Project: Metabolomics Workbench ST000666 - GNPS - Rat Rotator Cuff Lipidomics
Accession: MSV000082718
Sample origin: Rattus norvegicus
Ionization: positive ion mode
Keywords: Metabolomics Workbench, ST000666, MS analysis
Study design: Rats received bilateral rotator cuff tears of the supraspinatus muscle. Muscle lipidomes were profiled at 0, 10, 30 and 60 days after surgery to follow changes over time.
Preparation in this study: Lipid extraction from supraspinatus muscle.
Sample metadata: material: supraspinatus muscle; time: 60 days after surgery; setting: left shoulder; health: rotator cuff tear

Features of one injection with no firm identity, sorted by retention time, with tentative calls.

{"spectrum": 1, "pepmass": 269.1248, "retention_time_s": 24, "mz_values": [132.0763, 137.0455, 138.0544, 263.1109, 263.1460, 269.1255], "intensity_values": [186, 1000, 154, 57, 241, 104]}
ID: Tentative formulas, best first: C11H17N4O4+ (67% of fragment height).

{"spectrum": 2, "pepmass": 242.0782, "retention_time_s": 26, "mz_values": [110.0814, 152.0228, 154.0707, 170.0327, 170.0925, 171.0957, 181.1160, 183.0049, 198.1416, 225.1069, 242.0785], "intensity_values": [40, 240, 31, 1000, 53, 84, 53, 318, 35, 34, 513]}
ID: Best ion formula, uncertain: C9H17KNO4+. This ion alone may not settle the call.

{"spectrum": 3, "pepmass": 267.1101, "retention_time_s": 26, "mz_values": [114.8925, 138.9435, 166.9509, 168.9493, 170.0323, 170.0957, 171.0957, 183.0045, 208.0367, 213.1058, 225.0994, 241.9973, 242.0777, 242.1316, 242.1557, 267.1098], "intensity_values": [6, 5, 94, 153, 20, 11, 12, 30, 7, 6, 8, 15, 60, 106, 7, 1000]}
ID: Composition C11H20KN2O3+; not identified further. This ion alone may not settle the call.

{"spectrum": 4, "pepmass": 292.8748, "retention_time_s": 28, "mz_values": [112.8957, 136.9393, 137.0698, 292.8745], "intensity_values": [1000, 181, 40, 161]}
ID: Reads as salt cluster ion (C2H6O6ClPNaK2+).

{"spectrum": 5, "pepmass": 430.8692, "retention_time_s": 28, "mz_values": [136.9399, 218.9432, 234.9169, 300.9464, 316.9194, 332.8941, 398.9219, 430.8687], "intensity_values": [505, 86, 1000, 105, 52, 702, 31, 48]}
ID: Reads as inorganic or metal-containing ion. This scan alone may not settle the call.

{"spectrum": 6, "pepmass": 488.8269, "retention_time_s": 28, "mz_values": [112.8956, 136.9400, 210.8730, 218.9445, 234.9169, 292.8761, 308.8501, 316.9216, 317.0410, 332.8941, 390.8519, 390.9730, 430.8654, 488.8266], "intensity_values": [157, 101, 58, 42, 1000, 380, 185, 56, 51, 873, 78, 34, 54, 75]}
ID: Reads as inorganic or metal-containing ion.

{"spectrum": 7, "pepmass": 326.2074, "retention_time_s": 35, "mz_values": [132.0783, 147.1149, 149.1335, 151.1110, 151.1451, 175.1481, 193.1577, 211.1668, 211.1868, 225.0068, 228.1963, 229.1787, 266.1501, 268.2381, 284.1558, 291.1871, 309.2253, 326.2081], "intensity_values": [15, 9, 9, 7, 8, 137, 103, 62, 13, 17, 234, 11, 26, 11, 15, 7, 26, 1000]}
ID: Tentative formulas, best first: C16H28N3O4+ (66% of fragment height).

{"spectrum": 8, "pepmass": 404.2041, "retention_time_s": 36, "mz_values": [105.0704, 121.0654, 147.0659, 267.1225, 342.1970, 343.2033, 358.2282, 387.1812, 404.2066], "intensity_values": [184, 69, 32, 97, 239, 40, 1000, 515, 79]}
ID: Best ion formula, uncertain: C22H30NO6+. Much of the strong signal is not assigned to this ion.
